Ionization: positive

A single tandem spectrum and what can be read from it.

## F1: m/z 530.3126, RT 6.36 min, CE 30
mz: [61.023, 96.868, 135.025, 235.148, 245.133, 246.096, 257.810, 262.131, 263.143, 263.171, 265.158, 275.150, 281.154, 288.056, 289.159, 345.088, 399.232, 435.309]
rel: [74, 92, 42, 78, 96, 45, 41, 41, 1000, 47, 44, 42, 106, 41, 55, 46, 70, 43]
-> Ion C30H44NO7+, likely [M+NH4]+ of C30H40O7; structure open.
